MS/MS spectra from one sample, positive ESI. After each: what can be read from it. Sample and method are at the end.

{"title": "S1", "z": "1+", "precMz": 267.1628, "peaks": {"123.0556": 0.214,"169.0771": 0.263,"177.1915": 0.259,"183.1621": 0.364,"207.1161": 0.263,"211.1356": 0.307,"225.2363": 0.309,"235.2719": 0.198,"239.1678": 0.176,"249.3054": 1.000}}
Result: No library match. Formula: undetermined. Losses from the precursor: CO to 239.1678. tR 451 s.

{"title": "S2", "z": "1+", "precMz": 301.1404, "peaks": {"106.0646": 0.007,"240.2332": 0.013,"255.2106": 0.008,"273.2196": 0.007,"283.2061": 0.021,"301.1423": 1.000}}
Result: Ion formula C16H22NaO4+; adduct and structure open. Another ion of the same compound would help confirm this. tR 456 s.

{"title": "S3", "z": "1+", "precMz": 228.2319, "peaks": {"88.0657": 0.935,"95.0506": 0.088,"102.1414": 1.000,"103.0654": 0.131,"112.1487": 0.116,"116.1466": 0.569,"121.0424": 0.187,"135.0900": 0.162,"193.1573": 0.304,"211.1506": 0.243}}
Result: Ion formula probably C14H30NO+. A better scan would help confirm this. tR 459 s.

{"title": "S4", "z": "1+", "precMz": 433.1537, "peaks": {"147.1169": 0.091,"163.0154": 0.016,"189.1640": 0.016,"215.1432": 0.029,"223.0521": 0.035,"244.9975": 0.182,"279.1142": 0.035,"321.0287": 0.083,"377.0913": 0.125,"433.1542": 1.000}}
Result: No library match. Ranked ion formulas (unconfirmed): C19H31O7P2+, score 0.30. Losses from the precursor: C4H8 to 377.0913. Small ions: 147.1169 C11H15+. tR 461 s.

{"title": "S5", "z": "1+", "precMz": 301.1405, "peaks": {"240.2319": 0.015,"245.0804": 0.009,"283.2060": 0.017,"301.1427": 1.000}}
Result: Ion formula C16H22NaO4+; adduct and structure open. Another ion of the same compound would help confirm this. tR 467 s.

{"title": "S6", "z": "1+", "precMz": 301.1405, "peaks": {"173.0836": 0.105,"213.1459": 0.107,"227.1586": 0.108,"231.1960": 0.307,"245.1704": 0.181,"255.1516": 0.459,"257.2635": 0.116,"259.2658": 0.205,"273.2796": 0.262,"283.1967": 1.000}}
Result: Ion formula C16H22NaO4+; adduct and structure open. Another ion of the same compound would help confirm this. tR 468 s.

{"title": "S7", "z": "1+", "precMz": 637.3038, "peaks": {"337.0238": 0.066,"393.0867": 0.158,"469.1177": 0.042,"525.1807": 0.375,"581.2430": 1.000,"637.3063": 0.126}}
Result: Ion formula probably C33H51O8P2+. Another ion of the same compound would help confirm this. Estimated probability 0.76. tR 479 s.
Assigned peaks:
- 637.3063 precursor
- 581.2430 C29H43O8P2+ (C4H8 lost)
- 525.1807 C25H35O8P2+
- 469.1177 C21H27O8P2+
- 393.0867 C15H23O8P2+
- 337.0238 C11H15O8P2+

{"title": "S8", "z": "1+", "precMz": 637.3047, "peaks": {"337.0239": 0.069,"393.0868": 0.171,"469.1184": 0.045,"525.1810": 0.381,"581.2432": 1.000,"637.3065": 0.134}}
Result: Ion formula probably C33H51O8P2+. Another ion of the same compound would help confirm this. Estimated probability 0.73. tR 490 s.
Assigned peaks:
- 637.3065 precursor
- 581.2432 C29H43O8P2+ (C4H8 lost)
- 525.1810 C25H35O8P2+
- 469.1184 C21H27O8P2+
- 393.0868 C15H23O8P2+
- 337.0239 C11H15O8P2+

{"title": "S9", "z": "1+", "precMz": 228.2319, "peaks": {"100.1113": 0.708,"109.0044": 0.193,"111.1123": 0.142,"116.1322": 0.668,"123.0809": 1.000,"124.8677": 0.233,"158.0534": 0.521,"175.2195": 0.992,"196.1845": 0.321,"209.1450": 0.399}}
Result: Ion formula probably C14H30NO+. A better scan would help confirm this. tR 495 s.

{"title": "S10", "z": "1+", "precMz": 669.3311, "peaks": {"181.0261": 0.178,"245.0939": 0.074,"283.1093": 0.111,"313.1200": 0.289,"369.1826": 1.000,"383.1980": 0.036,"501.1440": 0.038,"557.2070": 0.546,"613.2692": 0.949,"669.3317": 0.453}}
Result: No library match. Ranked ion formulas (unconfirmed): C34H55O9P2+, score 0.18. Losses from the precursor: C4H8 to 613.2692. tR 498 s.

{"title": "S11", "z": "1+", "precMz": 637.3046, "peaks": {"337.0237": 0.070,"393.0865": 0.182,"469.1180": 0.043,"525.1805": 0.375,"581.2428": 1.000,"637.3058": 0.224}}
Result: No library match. Ranked ion formulas (unconfirmed): C33H51O8P2+, score 0.47. Losses from the precursor: C4H8 to 581.2428. tR 499 s.

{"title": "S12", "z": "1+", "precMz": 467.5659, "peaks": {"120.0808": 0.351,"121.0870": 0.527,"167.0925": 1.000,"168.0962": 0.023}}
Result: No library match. Formula: undetermined. Small ions: 167.0925 C7H11N4O+, 120.0808 C8H10N+. Commonly read as 120.0808 (phenylalanine immonium), though other structures fit. tR 503 s.

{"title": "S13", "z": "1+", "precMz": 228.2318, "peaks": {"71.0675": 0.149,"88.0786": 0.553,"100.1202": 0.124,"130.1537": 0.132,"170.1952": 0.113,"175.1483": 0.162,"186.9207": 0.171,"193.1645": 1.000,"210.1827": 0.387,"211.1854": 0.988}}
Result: Ion formula probably C14H30NO+. A better scan would help confirm this. Much of the strong signal is not assigned to this ion. tR 516 s.

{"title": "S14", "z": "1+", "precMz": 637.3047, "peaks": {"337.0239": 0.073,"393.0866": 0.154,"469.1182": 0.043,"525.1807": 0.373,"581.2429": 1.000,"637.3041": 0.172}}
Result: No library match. Ranked ion formulas (unconfirmed): C28H46N4NaO11+, score 0.39. Losses from the precursor: C4H8 to 581.2429. tR 518 s.

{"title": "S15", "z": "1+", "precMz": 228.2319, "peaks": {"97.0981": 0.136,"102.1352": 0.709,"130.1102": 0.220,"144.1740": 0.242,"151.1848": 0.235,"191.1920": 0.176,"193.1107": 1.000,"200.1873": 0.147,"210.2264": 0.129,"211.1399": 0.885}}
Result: Ion formula probably C14H30NO+. A better scan would help confirm this. Much of the strong signal is not assigned to this ion. tR 529 s.

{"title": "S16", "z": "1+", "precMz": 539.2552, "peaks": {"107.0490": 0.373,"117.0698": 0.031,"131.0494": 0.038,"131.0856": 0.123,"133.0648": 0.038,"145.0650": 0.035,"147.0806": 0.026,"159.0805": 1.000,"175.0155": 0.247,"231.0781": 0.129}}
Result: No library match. Ranked ion formulas (unconfirmed): C31H40O6P+, score 0.40. Small ions: 131.0856 C10H11+, 107.0490 C7H7O+. tR 532 s.

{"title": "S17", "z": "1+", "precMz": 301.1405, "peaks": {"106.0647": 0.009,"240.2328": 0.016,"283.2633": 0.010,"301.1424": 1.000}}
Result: Ion formula C16H22NaO4+; adduct and structure open. Another ion of the same compound would help confirm this. tR 545 s.

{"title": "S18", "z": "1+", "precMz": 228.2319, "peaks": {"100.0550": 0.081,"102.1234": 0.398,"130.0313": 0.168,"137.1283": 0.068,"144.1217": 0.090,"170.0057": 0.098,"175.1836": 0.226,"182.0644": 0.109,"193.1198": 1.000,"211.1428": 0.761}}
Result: Ion formula C14H30NO+; adduct and structure open. A better scan would help confirm this. tR 551 s.

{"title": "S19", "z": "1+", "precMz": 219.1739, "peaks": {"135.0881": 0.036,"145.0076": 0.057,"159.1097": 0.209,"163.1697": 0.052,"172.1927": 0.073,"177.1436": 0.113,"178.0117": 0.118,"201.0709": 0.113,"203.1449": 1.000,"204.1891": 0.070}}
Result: Ion formula probably C15H23O+. A better scan would help confirm this. tR 554 s.

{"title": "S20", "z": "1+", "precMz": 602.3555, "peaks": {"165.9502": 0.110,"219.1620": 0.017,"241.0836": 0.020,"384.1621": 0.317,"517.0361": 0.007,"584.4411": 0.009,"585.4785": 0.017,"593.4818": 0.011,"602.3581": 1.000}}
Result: Ion formula C34H49N3NaO5+; adduct and structure open. A better scan would help confirm this. tR 555 s.

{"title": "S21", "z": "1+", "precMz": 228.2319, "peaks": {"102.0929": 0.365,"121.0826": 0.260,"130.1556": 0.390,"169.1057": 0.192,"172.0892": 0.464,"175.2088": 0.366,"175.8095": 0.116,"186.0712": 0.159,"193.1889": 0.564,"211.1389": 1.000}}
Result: Ion formula probably C14H30NO+. A better scan would help confirm this. tR 560 s.

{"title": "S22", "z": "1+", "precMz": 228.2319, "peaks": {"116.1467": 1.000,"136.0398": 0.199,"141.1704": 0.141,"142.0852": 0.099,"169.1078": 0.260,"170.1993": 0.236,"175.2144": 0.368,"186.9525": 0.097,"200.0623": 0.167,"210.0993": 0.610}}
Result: Ion formula probably C14H30NO+. A better scan would help confirm this. tR 571 s.

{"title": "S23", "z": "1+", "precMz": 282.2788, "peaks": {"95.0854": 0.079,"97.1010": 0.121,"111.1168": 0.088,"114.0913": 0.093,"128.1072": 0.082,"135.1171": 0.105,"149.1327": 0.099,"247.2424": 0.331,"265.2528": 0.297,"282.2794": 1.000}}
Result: A weak lead: FA 18:1 amide, C18H35NO, [M+H]+. Estimated probability 0.61. tR 571 s.
Assigned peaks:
- 282.2794 precursor
- 265.2528 C18H33O+ (NH3 lost)
- 247.2424 C18H31+ (H2O + NH3 lost)
- 149.1327 C11H17+
- 135.1171 C10H15+
- 128.1072 C7H14NO+
- 114.0913 C6H12NO+
- 111.1168 C8H15+
- 97.1010 C7H13+
- 95.0854 C7H11+

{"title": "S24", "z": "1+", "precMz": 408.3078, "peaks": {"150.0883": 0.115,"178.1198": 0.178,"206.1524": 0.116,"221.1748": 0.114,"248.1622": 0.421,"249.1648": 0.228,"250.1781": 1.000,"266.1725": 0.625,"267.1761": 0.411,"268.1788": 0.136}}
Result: Ion formula probably C22H43NNaO4+. Another ion of the same compound would help confirm this. Estimated probability 0.68. tR 592 s.
Assigned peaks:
- 266.1725 C13H25NNaO3+
- 250.1781 C13H25NNaO2+
- 248.1622 C13H23NNaO2+
- 221.1748 C11H25O4+
- 206.1524 C11H21NNaO+
- 178.1198 C9H17NNaO+
- 150.0883 C7H13NNaO+

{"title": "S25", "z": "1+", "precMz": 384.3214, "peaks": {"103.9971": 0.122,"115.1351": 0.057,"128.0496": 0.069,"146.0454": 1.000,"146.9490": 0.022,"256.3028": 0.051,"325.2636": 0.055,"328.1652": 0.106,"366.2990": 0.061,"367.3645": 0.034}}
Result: Ion formula C21H42N3O3+; adduct and structure open. A better scan would help confirm this. tR 606 s.

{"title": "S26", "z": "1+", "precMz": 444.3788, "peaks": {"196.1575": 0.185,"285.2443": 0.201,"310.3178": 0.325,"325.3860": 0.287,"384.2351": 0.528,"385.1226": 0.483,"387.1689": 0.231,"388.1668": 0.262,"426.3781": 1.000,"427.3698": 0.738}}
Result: Reads as siloxane background ion. A better scan would help confirm this. Estimated probability 0.93. tR 618 s.

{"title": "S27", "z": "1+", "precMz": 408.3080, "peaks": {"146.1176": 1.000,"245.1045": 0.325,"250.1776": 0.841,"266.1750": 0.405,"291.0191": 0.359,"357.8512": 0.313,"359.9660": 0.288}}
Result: Ion formula probably C22H43NNaO4+. A better scan would help confirm this. Estimated probability 0.72. tR 625 s.
Assigned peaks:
- 250.1776 C13H25NNaO2+
- 146.1176 C7H16NO2+

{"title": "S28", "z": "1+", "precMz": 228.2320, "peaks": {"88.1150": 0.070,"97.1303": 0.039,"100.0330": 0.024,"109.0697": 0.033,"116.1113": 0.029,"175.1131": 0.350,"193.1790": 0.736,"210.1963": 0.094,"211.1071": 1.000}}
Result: Ion formula probably C14H30NO+. A better scan would help confirm this. Much of the strong signal is not assigned to this ion. tR 633 s.

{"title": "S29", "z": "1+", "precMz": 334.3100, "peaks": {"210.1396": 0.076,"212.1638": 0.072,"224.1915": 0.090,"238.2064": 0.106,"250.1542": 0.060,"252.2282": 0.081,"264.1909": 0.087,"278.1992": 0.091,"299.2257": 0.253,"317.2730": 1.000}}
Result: Ion formula probably C22H40NO+. tR 643 s.

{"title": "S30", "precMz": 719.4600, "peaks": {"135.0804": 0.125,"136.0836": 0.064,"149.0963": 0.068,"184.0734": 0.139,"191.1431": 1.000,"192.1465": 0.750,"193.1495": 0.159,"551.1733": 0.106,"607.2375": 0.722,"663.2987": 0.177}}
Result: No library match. Formula: undetermined. Small ions: 149.0963 C10H13O+, 135.0804 C9H11O+. tR 649 s.

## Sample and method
Mass spectrometer: LTQ Velos ETD
Run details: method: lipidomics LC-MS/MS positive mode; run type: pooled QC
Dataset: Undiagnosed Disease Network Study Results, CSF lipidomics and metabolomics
